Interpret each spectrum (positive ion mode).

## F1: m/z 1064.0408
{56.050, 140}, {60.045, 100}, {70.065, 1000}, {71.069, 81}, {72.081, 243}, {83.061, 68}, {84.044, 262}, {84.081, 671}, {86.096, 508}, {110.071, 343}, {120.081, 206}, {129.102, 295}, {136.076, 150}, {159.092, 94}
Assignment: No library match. Formula: undetermined. Fragments with one fitting formula: 136.076 C8H10NO+, 129.102 C6H13N2O+, 120.081 C8H10N+, 110.071 C5H8N3+, 86.096 C5H12N+, 84.081 C5H10N+, 84.044 C4H6NO+, 83.061 C4H7N2+, 72.081 C4H10N+, 70.065 C4H8N+, 60.045 C2H6NO+, 56.050 C3H6N+. Commonly read as 120.081 (phenylalanine immonium), 110.071 (histidine immonium), 86.096 (leucine or isoleucine immonium), though other structures fit. It comes off at 295 s.

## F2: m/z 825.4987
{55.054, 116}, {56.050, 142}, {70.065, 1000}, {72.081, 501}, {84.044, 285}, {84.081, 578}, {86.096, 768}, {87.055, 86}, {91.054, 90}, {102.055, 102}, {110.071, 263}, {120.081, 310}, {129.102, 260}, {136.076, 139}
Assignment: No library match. Formula: undetermined. Fragments with one fitting formula: 136.076 C8H10NO+, 129.102 C6H13N2O+, 120.081 C8H10N+, 110.071 C5H8N3+, 102.055 C4H8NO2+, 91.054 C7H7+, 87.055 C3H7N2O+, 86.096 C5H12N+, 84.081 C5H10N+, 84.044 C4H6NO+, 72.081 C4H10N+, 70.065 C4H8N+, 56.050 C3H6N+, 55.054 C4H7+. Commonly read as 120.081 (phenylalanine immonium), 110.071 (histidine immonium), 86.096 (leucine or isoleucine immonium), though other structures fit. It comes off at 295 s.

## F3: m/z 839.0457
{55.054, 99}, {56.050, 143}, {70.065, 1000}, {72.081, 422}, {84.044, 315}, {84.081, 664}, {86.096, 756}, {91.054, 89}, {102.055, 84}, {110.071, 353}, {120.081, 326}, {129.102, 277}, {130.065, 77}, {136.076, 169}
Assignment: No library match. Formula: undetermined. Fragments with one fitting formula: 136.076 C8H10NO+, 130.065 C9H8N+, 129.102 C6H13N2O+, 120.081 C8H10N+, 110.071 C5H8N3+, 102.055 C4H8NO2+, 91.054 C7H7+, 86.096 C5H12N+, 84.081 C5H10N+, 84.044 C4H6NO+, 72.081 C4H10N+, 70.065 C4H8N+, 56.050 C3H6N+, 55.054 C4H7+. Commonly read as 136.076 (tyrosine immonium), 120.081 (phenylalanine immonium), 110.071 (histidine immonium), though other structures fit. It comes off at 296 s.

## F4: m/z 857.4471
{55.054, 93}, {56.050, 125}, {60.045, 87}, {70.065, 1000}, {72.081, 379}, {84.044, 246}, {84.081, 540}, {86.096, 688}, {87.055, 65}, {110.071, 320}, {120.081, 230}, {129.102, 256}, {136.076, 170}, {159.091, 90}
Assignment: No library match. Formula: undetermined. Fragments with one fitting formula: 159.091 C10H11N2+, 136.076 C8H10NO+, 129.102 C6H13N2O+, 120.081 C8H10N+, 110.071 C5H8N3+, 87.055 C3H7N2O+, 86.096 C5H12N+, 84.081 C5H10N+, 84.044 C4H6NO+, 72.081 C4H10N+, 70.065 C4H8N+, 60.045 C2H6NO+, 56.050 C3H6N+, 55.054 C4H7+. Commonly read as 136.076 (tyrosine immonium), 120.081 (phenylalanine immonium), 110.071 (histidine immonium), though other structures fit. It comes off at 296 s.

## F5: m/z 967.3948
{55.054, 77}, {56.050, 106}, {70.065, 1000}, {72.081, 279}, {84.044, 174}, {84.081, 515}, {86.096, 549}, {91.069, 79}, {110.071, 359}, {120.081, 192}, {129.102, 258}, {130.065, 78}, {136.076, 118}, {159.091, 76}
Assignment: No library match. Formula: undetermined. Fragments with one fitting formula: 159.091 C10H11N2+, 136.076 C8H10NO+, 130.065 C9H8N+, 129.102 C6H13N2O+, 120.081 C8H10N+, 110.071 C5H8N3+, 86.096 C5H12N+, 84.081 C5H10N+, 84.044 C4H6NO+, 72.081 C4H10N+, 70.065 C4H8N+, 56.050 C3H6N+, 55.054 C4H7+. Commonly read as 120.081 (phenylalanine immonium), 110.071 (histidine immonium), 86.096 (leucine or isoleucine immonium), though other structures fit. It comes off at 296 s.

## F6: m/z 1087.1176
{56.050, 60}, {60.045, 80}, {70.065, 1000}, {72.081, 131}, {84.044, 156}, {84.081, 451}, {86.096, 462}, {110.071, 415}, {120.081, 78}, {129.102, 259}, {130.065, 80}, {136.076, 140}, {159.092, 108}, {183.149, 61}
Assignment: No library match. Formula: undetermined. Fragments with one fitting formula: 159.092 C10H11N2+, 136.076 C8H10NO+, 130.065 C9H8N+, 129.102 C6H13N2O+, 120.081 C8H10N+, 110.071 C5H8N3+, 86.096 C5H12N+, 84.081 C5H10N+, 84.044 C4H6NO+, 72.081 C4H10N+, 70.065 C4H8N+, 60.045 C2H6NO+, 56.050 C3H6N+. Commonly read as 110.071 (histidine immonium), 86.096 (leucine or isoleucine immonium), 84.081 (lysine or pipecolate immonium), though other structures fit. It comes off at 296 s.

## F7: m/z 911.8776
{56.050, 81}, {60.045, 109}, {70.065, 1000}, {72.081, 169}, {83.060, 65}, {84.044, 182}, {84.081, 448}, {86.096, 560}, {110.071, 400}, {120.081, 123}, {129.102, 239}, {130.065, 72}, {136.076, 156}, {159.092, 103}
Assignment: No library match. Formula: undetermined. Fragments with one fitting formula: 159.092 C10H11N2+, 136.076 C8H10NO+, 130.065 C9H8N+, 129.102 C6H13N2O+, 120.081 C8H10N+, 110.071 C5H8N3+, 86.096 C5H12N+, 84.081 C5H10N+, 84.044 C4H6NO+, 83.060 C4H7N2+, 72.081 C4H10N+, 70.065 C4H8N+, 60.045 C2H6NO+, 56.050 C3H6N+. Commonly read as 136.076 (tyrosine immonium), 110.071 (histidine immonium), 86.096 (leucine or isoleucine immonium), though other structures fit. It comes off at 296 s.

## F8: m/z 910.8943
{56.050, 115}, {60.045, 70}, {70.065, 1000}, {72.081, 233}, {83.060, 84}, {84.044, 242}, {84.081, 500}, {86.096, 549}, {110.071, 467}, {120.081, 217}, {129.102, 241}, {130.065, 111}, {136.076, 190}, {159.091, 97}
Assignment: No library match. Formula: undetermined. Fragments with one fitting formula: 159.091 C10H11N2+, 136.076 C8H10NO+, 130.065 C9H8N+, 129.102 C6H13N2O+, 120.081 C8H10N+, 110.071 C5H8N3+, 86.096 C5H12N+, 84.081 C5H10N+, 84.044 C4H6NO+, 83.060 C4H7N2+, 72.081 C4H10N+, 70.065 C4H8N+, 60.045 C2H6NO+, 56.050 C3H6N+. Commonly read as 136.076 (tyrosine immonium), 120.081 (phenylalanine immonium), 110.071 (histidine immonium), though other structures fit. It comes off at 296 s.

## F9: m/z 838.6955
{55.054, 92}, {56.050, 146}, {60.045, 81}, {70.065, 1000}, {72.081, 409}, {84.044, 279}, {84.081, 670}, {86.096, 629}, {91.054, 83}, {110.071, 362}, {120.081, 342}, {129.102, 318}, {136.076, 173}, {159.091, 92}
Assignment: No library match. Formula: undetermined. Fragments with one fitting formula: 159.091 C10H11N2+, 136.076 C8H10NO+, 129.102 C6H13N2O+, 120.081 C8H10N+, 110.071 C5H8N3+, 91.054 C7H7+, 86.096 C5H12N+, 84.081 C5H10N+, 84.044 C4H6NO+, 72.081 C4H10N+, 70.065 C4H8N+, 60.045 C2H6NO+, 56.050 C3H6N+, 55.054 C4H7+. Commonly read as 136.076 (tyrosine immonium), 120.081 (phenylalanine immonium), 110.071 (histidine immonium), though other structures fit. It comes off at 297 s.

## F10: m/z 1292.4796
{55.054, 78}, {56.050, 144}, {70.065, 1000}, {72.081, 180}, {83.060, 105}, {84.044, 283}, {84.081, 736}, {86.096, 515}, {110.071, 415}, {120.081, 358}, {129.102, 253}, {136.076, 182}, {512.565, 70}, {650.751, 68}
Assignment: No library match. Formula: undetermined. Fragments with one fitting formula: 136.076 C8H10NO+, 129.102 C6H13N2O+, 120.081 C8H10N+, 110.071 C5H8N3+, 86.096 C5H12N+, 84.081 C5H10N+, 84.044 C4H6NO+, 83.060 C4H7N2+, 72.081 C4H10N+, 70.065 C4H8N+, 56.050 C3H6N+, 55.054 C4H7+. Commonly read as 136.076 (tyrosine immonium), 120.081 (phenylalanine immonium), 110.071 (histidine immonium), though other structures fit. It comes off at 297 s.

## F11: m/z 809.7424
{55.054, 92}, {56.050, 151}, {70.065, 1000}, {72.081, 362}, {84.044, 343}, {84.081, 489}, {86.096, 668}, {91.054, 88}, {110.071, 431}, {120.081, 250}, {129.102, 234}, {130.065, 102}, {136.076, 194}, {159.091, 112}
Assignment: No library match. Formula: undetermined. Fragments with one fitting formula: 159.091 C10H11N2+, 136.076 C8H10NO+, 130.065 C9H8N+, 129.102 C6H13N2O+, 120.081 C8H10N+, 110.071 C5H8N3+, 91.054 C7H7+, 86.096 C5H12N+, 84.081 C5H10N+, 84.044 C4H6NO+, 72.081 C4H10N+, 70.065 C4H8N+, 56.050 C3H6N+, 55.054 C4H7+. Commonly read as 136.076 (tyrosine immonium), 120.081 (phenylalanine immonium), 110.071 (histidine immonium), though other structures fit. It comes off at 297 s.

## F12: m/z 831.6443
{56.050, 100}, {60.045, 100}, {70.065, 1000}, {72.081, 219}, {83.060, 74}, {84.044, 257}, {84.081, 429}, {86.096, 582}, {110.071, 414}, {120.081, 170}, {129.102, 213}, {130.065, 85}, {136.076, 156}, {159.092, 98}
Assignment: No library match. Formula: undetermined. Fragments with one fitting formula: 159.092 C10H11N2+, 136.076 C8H10NO+, 130.065 C9H8N+, 129.102 C6H13N2O+, 120.081 C8H10N+, 110.071 C5H8N3+, 86.096 C5H12N+, 84.081 C5H10N+, 84.044 C4H6NO+, 83.060 C4H7N2+, 72.081 C4H10N+, 70.065 C4H8N+, 60.045 C2H6NO+, 56.050 C3H6N+. Commonly read as 136.076 (tyrosine immonium), 120.081 (phenylalanine immonium), 110.071 (histidine immonium), though other structures fit. It comes off at 297 s.

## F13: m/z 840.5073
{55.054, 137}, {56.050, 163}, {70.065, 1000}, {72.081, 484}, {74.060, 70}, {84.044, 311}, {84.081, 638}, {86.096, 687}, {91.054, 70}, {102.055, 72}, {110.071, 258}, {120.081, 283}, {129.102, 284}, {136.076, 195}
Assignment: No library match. Formula: undetermined. Fragments with one fitting formula: 136.076 C8H10NO+, 129.102 C6H13N2O+, 120.081 C8H10N+, 110.071 C5H8N3+, 102.055 C4H8NO2+, 91.054 C7H7+, 86.096 C5H12N+, 84.081 C5H10N+, 84.044 C4H6NO+, 74.060 C3H8NO+, 72.081 C4H10N+, 70.065 C4H8N+, 56.050 C3H6N+, 55.054 C4H7+. Commonly read as 136.076 (tyrosine immonium), 120.081 (phenylalanine immonium), 110.071 (histidine immonium), though other structures fit. It comes off at 297 s.

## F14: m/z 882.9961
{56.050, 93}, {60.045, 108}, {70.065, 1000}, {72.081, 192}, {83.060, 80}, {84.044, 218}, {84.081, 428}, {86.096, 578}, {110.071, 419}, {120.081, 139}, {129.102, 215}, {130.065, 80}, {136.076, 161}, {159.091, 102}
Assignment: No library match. Formula: undetermined. Fragments with one fitting formula: 159.091 C10H11N2+, 136.076 C8H10NO+, 130.065 C9H8N+, 129.102 C6H13N2O+, 120.081 C8H10N+, 110.071 C5H8N3+, 86.096 C5H12N+, 84.081 C5H10N+, 84.044 C4H6NO+, 83.060 C4H7N2+, 72.081 C4H10N+, 70.065 C4H8N+, 60.045 C2H6NO+, 56.050 C3H6N+. Commonly read as 136.076 (tyrosine immonium), 110.071 (histidine immonium), 86.096 (leucine or isoleucine immonium), though other structures fit. It comes off at 297 s.

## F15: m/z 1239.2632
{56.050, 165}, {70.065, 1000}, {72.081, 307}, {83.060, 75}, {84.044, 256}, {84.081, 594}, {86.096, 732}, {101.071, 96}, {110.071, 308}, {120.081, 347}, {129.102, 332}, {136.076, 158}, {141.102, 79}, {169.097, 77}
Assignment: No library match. Formula: undetermined. Fragments with one fitting formula: 169.097 C8H13N2O2+, 136.076 C8H10NO+, 129.102 C6H13N2O+, 120.081 C8H10N+, 110.071 C5H8N3+, 101.071 C4H9N2O+, 86.096 C5H12N+, 84.081 C5H10N+, 84.044 C4H6NO+, 83.060 C4H7N2+, 72.081 C4H10N+, 70.065 C4H8N+, 56.050 C3H6N+. Commonly read as 136.076 (tyrosine immonium), 120.081 (phenylalanine immonium), 110.071 (histidine immonium), though other structures fit. It comes off at 298 s.

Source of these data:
Source: Mus musculus
MS platform: Q Exactive
Material: cecum
Genotype: Baat knockout
Extract: 70% methanol
Project: BAAT knockout mouse metabolome
